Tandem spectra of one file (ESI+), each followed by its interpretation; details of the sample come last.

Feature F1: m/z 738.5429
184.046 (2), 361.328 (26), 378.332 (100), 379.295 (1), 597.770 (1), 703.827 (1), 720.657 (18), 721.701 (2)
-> Ion formula C42H77NO7P+; adduct and structure open. This scan alone may not settle the call. RT 3404 s.

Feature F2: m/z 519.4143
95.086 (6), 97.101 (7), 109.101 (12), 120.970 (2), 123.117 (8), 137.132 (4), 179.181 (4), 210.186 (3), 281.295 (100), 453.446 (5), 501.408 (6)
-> Ion formula probably C31H55N2O4+. RT 3421 s.
Peak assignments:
95.086: C7H11+
97.101: C7H13+
109.101: C8H13+
123.117: C9H15+
281.295: C18H37N2+
501.408: C31H53N2O3+

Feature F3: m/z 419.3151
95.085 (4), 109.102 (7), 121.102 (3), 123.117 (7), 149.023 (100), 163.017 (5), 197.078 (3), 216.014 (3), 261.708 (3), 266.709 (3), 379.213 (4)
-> Tentatively Diisononyl phthalate, CC(C)CCCCCCOC(=O)c1ccccc1C(=O)OCCCCCCC(C)C or a related isomer (C26H42O4, [M+H]+). RT 3427 s.
Peak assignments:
95.085: C7H11+
109.102: C8H13+
123.117: C9H15+
149.023: C8H5O3+
Structure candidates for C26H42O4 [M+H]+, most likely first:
Diisononyl phthalate, CC(C)CCCCCCOC(=O)c1ccccc1C(=O)OCCCCCCC(C)C 61%
Octyl decyl phthalate, CCCCCCCCCCOC(=O)c1ccccc1C(=O)OCCCCCCCC 3%
Dinonyl phthalate, CCCCCCCCCOC(=O)c1ccccc1C(=O)OCCCCCCCCC 3%
none of these 33%

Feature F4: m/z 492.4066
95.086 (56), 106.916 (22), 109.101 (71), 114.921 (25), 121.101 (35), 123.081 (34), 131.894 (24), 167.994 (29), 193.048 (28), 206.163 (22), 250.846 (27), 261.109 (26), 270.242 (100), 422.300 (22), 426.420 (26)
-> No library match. Tentative formulas, best first: C30H54NO4+ (43% of fragment height). Low-mass fragments fit 121.101 C9H13+, 109.101 C8H13+, 95.086 C7H11+. RT 3429 s.

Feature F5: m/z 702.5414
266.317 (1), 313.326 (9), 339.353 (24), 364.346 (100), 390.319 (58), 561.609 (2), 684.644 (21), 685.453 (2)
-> Ion formula C39H77NO7P+; adduct and structure open. This scan alone may not settle the call. Much of the strong signal is not assigned to this ion. RT 3449 s.

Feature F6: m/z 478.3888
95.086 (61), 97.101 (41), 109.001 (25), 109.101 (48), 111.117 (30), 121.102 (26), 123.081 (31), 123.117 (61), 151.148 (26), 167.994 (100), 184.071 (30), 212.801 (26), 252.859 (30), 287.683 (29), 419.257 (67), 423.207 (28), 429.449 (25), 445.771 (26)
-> Ion formula probably C29H52NO4+. RT 3451 s.

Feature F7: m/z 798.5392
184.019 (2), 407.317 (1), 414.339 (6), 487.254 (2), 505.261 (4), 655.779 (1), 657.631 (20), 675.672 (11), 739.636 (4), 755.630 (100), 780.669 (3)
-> Ion formula C45H78NNaO7P+; adduct and structure open. This scan alone may not settle the call. Much of the strong signal is not assigned to this ion. RT 3456 s.

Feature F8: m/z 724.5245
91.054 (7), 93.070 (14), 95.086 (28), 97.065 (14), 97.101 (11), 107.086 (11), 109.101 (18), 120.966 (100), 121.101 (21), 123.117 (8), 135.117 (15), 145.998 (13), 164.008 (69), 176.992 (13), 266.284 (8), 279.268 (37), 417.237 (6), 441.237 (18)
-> Ion formula C39H76NNaO7P+; adduct and structure open. Likely class: Glycerophospholipids. RT 3457 s.
Peak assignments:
91.054: C7H7+
93.070: C7H9+
95.086: C7H11+
97.065: C6H9O+
97.101: C7H13+
107.086: C8H11+
109.101: C8H13+
121.101: C9H13+
123.117: C9H15+
135.117: C10H15+
145.998: C2H6NNaO3P+
164.008: C2H8NNaO4P+
176.992: C3H7NaO5P+
266.284: C18H36N+
279.268: C19H35O+
417.237: C19H39NaO6P+
441.237: C21H39NaO6P+

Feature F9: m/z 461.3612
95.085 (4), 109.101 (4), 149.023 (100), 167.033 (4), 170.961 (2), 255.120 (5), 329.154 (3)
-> C29H49O4+; most likely C29H48O4 as [M+H]+. No structure assigned. RT 3467 s.
Peak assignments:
109.101: C8H13+
149.023: C8H5O3+
Structure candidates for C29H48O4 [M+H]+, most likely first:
1-O-decyl 2-O-undecyl benzene-1,2-dicarboxylate, CCCCCCCCCCCOC(=O)c1ccccc1C(=O)OCCCCCCCCCC 23%
2-henicosoxycarbonylbenzoic acid, CCCCCCCCCCCCCCCCCCCCCOC(=O)c1ccccc1C(=O)O 11%
none of these 66%

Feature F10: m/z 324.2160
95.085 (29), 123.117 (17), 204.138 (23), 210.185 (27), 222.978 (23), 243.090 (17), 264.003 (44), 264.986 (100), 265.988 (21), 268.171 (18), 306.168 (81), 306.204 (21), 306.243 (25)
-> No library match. Formula: undetermined. Low-mass fragments fit 123.117 C9H15+, 95.085 C7H11+. RT 3470 s.

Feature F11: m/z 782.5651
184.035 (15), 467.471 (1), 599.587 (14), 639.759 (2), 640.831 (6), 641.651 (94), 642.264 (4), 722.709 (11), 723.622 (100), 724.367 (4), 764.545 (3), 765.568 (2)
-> Ion formula C42H82NNaO8P+; adduct and structure open. This scan alone may not settle the call. Much of the strong signal is not assigned to this ion. RT 3476 s.

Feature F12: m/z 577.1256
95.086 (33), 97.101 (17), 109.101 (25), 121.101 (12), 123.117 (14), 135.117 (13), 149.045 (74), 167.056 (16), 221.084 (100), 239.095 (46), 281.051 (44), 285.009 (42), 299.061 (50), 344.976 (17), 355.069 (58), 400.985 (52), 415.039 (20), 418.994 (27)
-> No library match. Formula: undetermined. Low-mass fragments fit 135.117 C10H15+, 123.117 C9H15+, 121.101 C9H13+, 109.101 C8H13+, 97.101 C7H13+, 95.086 C7H11+. RT 3485 s.

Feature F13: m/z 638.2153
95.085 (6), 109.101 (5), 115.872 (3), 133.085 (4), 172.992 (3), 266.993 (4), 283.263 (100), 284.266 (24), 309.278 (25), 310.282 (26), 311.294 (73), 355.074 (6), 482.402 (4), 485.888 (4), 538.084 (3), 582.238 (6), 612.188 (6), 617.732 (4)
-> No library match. Formula: undetermined. Low-mass fragments fit 109.101 C8H13+, 95.085 C7H11+. RT 3489 s.

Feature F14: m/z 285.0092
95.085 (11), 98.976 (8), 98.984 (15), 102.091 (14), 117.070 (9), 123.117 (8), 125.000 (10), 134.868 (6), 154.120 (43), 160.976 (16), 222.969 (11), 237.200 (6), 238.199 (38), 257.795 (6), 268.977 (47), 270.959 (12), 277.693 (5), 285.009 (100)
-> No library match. Formula: undetermined. RT 3490 s.

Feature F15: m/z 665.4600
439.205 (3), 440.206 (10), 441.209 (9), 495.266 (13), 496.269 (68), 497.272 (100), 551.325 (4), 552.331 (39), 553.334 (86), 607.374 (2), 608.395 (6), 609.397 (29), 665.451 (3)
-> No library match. Tentative formulas, best first: C38H65O9+ (83% of fragment height). Neutral losses: C4H8 to 609.397. RT 3496 s.

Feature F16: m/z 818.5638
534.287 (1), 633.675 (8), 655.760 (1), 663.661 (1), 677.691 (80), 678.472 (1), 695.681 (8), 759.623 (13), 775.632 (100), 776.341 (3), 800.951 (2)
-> Ion formula C45H82NNaO8P+; adduct and structure open. This scan alone may not settle the call. Much of the strong signal is not assigned to this ion. RT 3513 s.

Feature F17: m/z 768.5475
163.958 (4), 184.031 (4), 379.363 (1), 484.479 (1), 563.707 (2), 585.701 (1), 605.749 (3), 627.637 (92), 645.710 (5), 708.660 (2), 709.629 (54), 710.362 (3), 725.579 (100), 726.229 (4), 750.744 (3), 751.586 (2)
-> Ion formula C41H80NNaO8P+; adduct and structure open. This scan alone may not settle the call. Much of the strong signal is not assigned to this ion. RT 3526 s.

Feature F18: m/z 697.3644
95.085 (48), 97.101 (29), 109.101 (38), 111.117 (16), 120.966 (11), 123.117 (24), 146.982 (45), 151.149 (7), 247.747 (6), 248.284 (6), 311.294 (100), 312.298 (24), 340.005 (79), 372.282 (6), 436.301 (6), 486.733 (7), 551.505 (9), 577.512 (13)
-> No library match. Formula: undetermined. Low-mass fragments fit 123.117 C9H15+, 111.117 C8H15+, 109.101 C8H13+, 97.101 C7H13+, 95.085 C7H11+. RT 3533 s.

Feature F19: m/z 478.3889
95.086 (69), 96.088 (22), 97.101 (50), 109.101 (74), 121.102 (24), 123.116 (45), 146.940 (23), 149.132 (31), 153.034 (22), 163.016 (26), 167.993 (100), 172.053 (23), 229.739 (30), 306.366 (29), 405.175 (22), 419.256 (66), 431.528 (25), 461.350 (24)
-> Ion formula probably C29H52NO4+. RT 3537 s.

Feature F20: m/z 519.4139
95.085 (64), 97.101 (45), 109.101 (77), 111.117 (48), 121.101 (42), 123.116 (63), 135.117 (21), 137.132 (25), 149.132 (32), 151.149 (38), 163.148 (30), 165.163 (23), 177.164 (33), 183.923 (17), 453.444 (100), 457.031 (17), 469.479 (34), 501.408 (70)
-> Ion formula probably C31H55N2O4+. This ion alone may not settle the call. RT 3541 s.
Peak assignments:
95.085: C7H11+
97.101: C7H13+
109.101: C8H13+
111.117: C8H15+
121.101: C9H13+
123.116: C9H15+
135.117: C10H15+
137.132: C10H17+
149.132: C11H17+
151.149: C11H19+
163.148: C12H19+
165.163: C12H21+
177.164: C13H21+
501.408: C31H53N2O3+

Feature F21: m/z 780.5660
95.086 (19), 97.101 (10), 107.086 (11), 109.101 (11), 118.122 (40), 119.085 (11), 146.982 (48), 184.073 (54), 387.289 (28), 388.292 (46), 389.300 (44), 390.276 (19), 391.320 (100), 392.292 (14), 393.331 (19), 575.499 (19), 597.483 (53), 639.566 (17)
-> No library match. Formula: undetermined. Low-mass fragments fit 119.085 C9H11+, 118.122 C6H16NO+, 109.101 C8H13+, 107.086 C8H11+, 97.101 C7H13+, 95.086 C7H11+. RT 3543 s.

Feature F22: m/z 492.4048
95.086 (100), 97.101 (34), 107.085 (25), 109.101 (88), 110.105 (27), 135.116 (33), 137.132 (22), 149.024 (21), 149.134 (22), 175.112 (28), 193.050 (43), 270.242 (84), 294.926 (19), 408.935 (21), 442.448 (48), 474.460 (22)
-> Ion formula probably C30H54NO4+. RT 3553 s.
Peak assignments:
95.086: C7H11+
97.101: C7H13+
107.085: C8H11+
109.101: C8H13+
137.132: C10H17+
149.024: C8H5O3+
175.112: C12H15O+
193.050: C10H9O4+
270.242: C16H32NO2+
Structure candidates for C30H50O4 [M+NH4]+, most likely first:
CC(C)CCCC(C)C1CCC2C3CCC4CC(OC(=O)CC(=O)O)CCC4(C)C3CCC12C 16%
none of these 84%

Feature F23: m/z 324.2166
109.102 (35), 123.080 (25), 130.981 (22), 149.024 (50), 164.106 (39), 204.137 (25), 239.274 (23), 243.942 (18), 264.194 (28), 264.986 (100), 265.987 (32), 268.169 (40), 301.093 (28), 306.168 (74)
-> Ion formula probably C18H30NO4+. RT 3558 s.

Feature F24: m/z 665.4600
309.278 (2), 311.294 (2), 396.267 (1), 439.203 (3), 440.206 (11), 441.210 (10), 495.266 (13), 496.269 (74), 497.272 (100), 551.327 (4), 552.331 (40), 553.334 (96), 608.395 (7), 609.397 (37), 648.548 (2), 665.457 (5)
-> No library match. Tentative formulas, best first: C38H65O9+ (84% of fragment height). Neutral losses: C4H8 to 609.397. RT 3564 s.

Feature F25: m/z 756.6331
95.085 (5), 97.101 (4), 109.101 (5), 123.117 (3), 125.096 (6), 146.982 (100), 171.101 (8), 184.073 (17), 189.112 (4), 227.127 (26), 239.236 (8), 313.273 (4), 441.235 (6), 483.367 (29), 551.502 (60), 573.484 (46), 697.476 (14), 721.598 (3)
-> Ion formula probably C44H86NO8+. Much of the strong signal is not assigned to this ion. RT 3580 s.

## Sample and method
Sample origin: Mus musculus; MERS coronavirus
Instrument: LTQ Orbitrap Velos
Preparation in this study: MPLEx chloroform/methanol extraction of lung homogenate; lipid (organic) phase analysed by LC-MS/MS on an LTQ Orbitrap Velos, positive mode, HSS T3 column.
Study design: Lipidomics of lungs from hDPP4 transgenic mice infected with mouse-adapted icMERS-CoV at two doses, compared with mock-infected controls, sampled on days 2, 4 and 7. The study is part of a multi-omics compendium of host responses to viral infection.
Sample: treatment: icMERS-CoV MA1 infection, 5x10^4 pfu; material: lung; method: lipidomics LC-MS/MS positive mode, LTQ Orbitrap Velos, HSS T3; dose: 5x10^4 pfu; strain: C57BL/6J-hDPP4; time: day 7
Data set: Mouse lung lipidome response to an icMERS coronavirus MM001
